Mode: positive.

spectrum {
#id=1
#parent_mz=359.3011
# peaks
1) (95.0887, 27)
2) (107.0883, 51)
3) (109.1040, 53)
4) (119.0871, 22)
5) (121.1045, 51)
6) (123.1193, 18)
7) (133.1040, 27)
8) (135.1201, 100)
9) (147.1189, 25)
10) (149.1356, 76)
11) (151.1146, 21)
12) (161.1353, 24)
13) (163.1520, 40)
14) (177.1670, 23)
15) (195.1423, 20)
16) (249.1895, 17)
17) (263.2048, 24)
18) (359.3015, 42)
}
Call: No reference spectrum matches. No confident formula. Observed at 599 s.

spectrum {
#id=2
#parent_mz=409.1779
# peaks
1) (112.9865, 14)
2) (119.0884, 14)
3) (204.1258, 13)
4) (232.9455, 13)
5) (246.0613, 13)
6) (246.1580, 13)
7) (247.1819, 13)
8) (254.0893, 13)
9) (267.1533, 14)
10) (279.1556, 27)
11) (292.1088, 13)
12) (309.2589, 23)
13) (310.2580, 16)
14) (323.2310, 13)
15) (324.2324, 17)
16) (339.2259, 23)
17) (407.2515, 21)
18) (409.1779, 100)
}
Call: Best ion formula, uncertain: C21H26N2NaO5+. This ion alone may not settle the call. Observed at 476 s.

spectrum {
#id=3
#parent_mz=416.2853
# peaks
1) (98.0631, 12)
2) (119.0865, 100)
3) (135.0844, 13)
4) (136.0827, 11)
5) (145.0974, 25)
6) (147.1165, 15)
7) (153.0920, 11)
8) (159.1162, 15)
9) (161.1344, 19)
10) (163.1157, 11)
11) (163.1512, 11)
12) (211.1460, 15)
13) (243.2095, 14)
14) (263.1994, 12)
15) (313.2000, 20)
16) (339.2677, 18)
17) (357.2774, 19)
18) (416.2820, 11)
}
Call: Ion C24H40NaO4+, likely [M+Na]+ of C24H40O4; structure open. What was isolated is the M+1 isotope of that ion. Estimated probability 0.79. Observed at 467 s.

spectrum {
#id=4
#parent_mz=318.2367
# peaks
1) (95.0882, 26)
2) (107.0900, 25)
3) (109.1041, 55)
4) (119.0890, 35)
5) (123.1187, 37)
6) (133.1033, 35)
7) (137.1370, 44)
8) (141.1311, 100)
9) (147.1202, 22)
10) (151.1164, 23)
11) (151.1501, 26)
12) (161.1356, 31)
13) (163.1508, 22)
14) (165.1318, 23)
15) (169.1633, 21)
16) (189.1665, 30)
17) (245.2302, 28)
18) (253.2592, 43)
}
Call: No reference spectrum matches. No confident formula. Observed at 650 s.

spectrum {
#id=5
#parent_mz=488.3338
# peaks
1) (121.0667, 31) [C8H9O+]
2) (121.1024, 23) [C9H13+]
3) (135.0810, 44) [C9H11O+]
4) (147.0823, 27) [C10H11O+]
5) (147.1152, 26) [C11H15+]
6) (149.0945, 63) [C10H13O+]
7) (157.1069, 23)
8) (161.0995, 24)
9) (161.1304, 71)
10) (253.1941, 35) [C19H25+]
11) (255.2052, 46)
12) (271.2027, 36) [C19H27O+]
13) (273.2186, 100) [C19H29O+]
14) (410.2991, 26)
15) (428.3148, 27) [C27H42NO3+ (loss of C2H4O2)]
16) (429.3113, 24)
17) (443.3120, 24) [C28H43O4+ (loss of CH3NO)]
18) (470.3271, 23) [C29H44NO4+ (loss of H2O)]
}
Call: Best ion formula, uncertain: C29H46NO5+. This scan alone may not settle the call. Estimated probability 0.79. Observed at 358 s.

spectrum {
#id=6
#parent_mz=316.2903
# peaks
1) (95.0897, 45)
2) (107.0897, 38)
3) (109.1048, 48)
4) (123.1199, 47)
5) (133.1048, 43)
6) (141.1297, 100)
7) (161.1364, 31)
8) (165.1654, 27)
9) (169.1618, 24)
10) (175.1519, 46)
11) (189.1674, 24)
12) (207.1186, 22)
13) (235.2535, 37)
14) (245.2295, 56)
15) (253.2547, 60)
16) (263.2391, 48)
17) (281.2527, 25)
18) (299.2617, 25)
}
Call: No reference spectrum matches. No confident formula. Losses from the precursor: NH3 to 299.2617, H2O + NH3 to 281.2527. Observed at 651 s.

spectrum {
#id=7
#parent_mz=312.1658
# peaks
1) (91.0546, 9) [C7H7+]
2) (103.0575, 7) [C5H11S+]
3) (112.0813, 10)
4) (116.0598, 9)
5) (131.0514, 20) [C6H11OS+]
6) (141.0738, 52) [C8H13S+]
7) (142.0787, 14)
8) (145.0669, 7) [C7H13OS+]
9) (161.0663, 7)
10) (169.0683, 100) [C9H13OS+]
11) (170.0724, 12)
12) (185.0665, 7)
13) (191.0430, 7)
14) (197.0656, 15)
15) (199.0798, 21) [C10H15O2S+]
16) (227.0752, 33) [C11H15O3S+ (loss of C5H11N)]
17) (228.0779, 10)
18) (312.1638, 9) [C16H26NO3S+ precursor]
}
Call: Best ion formula, uncertain: C16H26NO3S+. Estimated probability 0.63. Observed at 509 s.

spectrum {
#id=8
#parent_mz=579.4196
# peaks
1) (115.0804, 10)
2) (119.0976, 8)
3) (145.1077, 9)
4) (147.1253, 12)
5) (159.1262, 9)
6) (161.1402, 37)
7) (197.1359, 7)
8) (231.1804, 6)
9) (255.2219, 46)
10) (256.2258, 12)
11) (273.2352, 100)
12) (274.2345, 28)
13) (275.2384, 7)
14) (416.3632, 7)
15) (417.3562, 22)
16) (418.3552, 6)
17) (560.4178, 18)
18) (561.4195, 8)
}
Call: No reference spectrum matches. No confident formula. Fragments with one fitting formula: 161.1402 C6H17N4O+, 147.1253 C5H15N4O+. Observed at 319 s.

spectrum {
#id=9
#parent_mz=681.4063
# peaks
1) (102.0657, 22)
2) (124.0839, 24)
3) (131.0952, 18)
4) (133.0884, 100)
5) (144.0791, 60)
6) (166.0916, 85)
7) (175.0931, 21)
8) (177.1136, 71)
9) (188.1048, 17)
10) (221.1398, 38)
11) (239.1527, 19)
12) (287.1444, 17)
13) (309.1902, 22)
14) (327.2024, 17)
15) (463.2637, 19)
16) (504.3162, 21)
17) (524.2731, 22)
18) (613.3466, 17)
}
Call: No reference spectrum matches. No confident formula. Losses from the precursor: C5H8 to 613.3466. Observed at 324 s.

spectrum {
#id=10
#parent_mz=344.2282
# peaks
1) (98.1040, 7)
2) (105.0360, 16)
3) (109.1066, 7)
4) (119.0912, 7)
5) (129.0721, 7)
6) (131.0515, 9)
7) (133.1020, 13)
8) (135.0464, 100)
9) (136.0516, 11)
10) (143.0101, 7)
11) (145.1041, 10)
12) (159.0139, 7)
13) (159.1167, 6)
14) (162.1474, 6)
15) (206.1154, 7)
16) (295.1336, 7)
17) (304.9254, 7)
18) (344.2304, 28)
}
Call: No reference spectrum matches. No confident formula. Fragments with one fitting formula: 162.1474 C8H20NO2+. Observed at 592 s.

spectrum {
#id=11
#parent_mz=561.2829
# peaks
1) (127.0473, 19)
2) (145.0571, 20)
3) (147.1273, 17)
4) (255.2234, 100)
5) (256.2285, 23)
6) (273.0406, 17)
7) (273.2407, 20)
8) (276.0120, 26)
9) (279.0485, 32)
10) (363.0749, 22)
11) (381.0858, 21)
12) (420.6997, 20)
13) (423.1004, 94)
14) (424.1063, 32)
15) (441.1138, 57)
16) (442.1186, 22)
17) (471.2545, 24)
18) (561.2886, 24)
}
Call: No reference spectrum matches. No confident formula. Observed at 319 s.

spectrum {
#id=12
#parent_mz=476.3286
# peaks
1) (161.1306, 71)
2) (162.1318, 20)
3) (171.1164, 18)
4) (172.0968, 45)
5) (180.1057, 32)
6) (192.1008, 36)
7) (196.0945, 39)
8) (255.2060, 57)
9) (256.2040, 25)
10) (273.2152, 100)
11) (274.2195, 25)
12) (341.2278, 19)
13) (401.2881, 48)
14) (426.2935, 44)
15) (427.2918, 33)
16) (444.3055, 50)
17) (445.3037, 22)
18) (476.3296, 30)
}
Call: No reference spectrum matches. No confident formula. Losses from the precursor: CH4O to 444.3055. Observed at 395 s.

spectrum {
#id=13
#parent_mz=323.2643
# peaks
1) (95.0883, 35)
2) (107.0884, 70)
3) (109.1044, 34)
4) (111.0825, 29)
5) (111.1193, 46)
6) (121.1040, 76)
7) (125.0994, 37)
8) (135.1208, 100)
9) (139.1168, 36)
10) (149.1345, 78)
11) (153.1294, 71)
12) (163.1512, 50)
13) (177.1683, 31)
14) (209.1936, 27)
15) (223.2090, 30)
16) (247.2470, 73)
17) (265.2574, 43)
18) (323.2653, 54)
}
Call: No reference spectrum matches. No confident formula. Observed at 620 s.

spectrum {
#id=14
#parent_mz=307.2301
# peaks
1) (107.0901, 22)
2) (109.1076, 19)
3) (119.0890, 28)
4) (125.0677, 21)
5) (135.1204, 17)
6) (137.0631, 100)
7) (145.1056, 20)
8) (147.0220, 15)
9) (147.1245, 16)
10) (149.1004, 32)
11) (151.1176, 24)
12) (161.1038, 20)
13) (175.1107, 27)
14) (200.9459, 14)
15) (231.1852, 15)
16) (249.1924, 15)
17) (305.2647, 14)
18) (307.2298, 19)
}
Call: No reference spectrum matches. No confident formula. Fragments with one fitting formula: 147.1245 C5H15N4O+. Observed at 605 s.

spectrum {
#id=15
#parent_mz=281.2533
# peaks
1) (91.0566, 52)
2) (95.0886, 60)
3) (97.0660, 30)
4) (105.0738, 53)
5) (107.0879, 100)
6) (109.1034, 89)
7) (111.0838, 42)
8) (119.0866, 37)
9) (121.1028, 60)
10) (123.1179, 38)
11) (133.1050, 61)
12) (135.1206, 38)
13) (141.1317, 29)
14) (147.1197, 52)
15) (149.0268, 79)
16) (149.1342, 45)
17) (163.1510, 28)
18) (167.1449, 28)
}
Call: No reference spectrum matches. No confident formula. Observed at 643 s.

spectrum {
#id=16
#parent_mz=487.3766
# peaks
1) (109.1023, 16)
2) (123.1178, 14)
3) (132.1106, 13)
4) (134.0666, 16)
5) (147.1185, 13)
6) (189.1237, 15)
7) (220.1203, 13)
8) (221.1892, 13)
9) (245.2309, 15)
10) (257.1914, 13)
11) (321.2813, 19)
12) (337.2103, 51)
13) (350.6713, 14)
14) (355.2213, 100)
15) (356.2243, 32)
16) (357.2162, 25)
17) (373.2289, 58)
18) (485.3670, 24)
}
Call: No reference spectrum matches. No confident formula. Fragments with one fitting formula: 123.1178 C9H15+, 109.1023 C8H13+. Observed at 656 s.

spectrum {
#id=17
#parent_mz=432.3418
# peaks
1) (101.0644, 9)
2) (161.1320, 9) [C12H17+]
3) (196.1170, 8)
4) (198.0823, 9)
5) (211.1334, 8) [C12H19O3+]
6) (256.2115, 10)
7) (273.2140, 8)
8) (273.2507, 8)
9) (275.1993, 8) [C18H27O2+]
10) (306.1497, 8)
11) (321.1915, 8)
12) (345.2222, 8)
13) (379.9588, 8)
14) (401.8110, 8)
15) (414.3340, 100) [C27H44NO2+ (loss of H2O)]
16) (415.3377, 45)
17) (416.3608, 8)
18) (432.3458, 15) [C27H46NO3+ precursor]
}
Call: Best ion formula, uncertain: C27H46NO3+. This scan alone may not settle the call. Estimated probability 0.89. Observed at 358 s.

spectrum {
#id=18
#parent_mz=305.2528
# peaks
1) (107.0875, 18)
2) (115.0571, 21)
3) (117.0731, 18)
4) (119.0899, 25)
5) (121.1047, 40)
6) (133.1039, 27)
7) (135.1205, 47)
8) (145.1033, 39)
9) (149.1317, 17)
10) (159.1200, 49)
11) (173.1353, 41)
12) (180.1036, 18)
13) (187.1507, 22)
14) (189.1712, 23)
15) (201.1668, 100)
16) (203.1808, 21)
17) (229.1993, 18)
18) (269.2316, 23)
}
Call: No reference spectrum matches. No confident formula. Losses from the precursor: 2 H2O to 269.2316. Fragments with one fitting formula: 107.0875 C8H11+. Observed at 651 s.

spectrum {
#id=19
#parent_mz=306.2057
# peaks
1) (122.0407, 15)
2) (137.0600, 100) [C8H9O2+]
3) (138.0621, 10)
4) (147.1150, 10) [C11H15+]
5) (149.1360, 13)
6) (151.0745, 14) [C9H11O2+]
7) (158.1071, 9)
8) (161.1303, 10)
9) (185.0969, 11)
10) (186.9433, 9)
11) (192.1014, 10) [C11H14NO2+]
12) (203.0359, 10)
13) (216.1306, 10)
14) (217.0872, 10)
15) (222.9130, 10)
16) (230.1347, 10)
17) (247.1467, 10)
18) (250.0928, 11)
}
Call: Best ion formula, uncertain: C18H28NO3+. Estimated probability 0.84. Observed at 466 s.

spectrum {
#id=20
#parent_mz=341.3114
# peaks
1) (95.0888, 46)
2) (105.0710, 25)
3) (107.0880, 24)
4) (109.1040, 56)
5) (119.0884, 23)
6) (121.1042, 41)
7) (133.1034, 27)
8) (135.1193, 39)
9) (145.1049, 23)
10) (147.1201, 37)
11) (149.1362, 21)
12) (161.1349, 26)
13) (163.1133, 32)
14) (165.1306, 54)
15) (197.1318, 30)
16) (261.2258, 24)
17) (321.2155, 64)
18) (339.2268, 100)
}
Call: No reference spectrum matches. No confident formula. Observed at 634 s.

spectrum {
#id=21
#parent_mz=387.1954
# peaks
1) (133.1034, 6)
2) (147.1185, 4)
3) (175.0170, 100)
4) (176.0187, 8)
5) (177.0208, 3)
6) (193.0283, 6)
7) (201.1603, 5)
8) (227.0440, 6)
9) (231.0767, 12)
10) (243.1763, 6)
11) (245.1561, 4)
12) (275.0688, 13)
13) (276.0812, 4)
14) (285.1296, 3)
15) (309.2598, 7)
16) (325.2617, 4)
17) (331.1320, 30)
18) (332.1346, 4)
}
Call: Best ion formula, uncertain: C19H32O6P+. Observed at 475 s.

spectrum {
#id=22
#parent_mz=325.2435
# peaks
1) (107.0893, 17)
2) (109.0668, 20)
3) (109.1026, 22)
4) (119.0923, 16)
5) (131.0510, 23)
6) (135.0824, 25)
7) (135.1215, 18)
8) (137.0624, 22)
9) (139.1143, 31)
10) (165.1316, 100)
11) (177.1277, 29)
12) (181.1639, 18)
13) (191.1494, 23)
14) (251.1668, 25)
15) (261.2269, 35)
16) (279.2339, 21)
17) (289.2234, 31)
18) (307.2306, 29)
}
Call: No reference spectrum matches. No confident formula. Losses from the precursor: 2 H2O to 289.2234, CH2O2 + H2O to 261.2269. Fragments with one fitting formula: 109.1026 C8H13+. Observed at 542 s.

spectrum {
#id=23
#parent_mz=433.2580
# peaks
1) (107.0885, 48)
2) (108.0907, 14)
3) (111.0466, 13)
4) (119.0867, 100) [C9H11+]
5) (120.0914, 17)
6) (121.1037, 11)
7) (133.0676, 29)
8) (135.0819, 93) [C9H11O+]
9) (136.0847, 12)
10) (145.1027, 16) [C11H13+]
11) (147.0719, 15)
12) (159.1203, 12)
13) (187.1463, 12) [C14H19+]
14) (265.1530, 19)
15) (281.1386, 11) [C15H21O5+]
16) (304.2173, 13)
17) (331.2219, 13)
18) (333.2436, 13) [C21H33O3+]
}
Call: Best ion formula, uncertain: C25H37O6+. Estimated probability 0.55. Observed at 481 s.

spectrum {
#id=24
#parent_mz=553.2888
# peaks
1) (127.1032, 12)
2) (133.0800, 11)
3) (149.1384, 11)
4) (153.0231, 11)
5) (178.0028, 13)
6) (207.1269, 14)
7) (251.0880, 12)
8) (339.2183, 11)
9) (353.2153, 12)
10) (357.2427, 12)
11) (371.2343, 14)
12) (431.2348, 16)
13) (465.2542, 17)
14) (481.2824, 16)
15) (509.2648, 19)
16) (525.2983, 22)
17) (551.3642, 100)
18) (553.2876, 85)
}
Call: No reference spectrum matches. No confident formula. Losses from the precursor: CO to 525.2983. Fragments with one fitting formula: 149.1384 C5H17N4O+. Observed at 617 s.

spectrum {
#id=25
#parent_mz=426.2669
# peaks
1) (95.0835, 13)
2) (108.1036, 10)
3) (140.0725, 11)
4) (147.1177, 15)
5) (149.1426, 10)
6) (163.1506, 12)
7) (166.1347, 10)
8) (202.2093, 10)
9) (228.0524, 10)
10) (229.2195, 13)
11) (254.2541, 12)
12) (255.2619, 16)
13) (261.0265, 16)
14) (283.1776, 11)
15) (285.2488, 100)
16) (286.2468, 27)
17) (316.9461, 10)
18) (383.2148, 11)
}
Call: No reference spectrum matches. No confident formula. Losses from the precursor: C2H8NO4P to 285.2488. Fragments with one fitting formula: 140.0725 C7H10NO2+. Observed at 490 s.

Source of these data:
Source: Homo sapiens
Instrument: maXis
Study design: MS/MS data were collected from human stool samples in a time course study.
Material: stool
Method: maXis instrument, MS/MS
Title: Human Stool Study from Human Stool
Keywords: Human, Time Course, Stool
Repository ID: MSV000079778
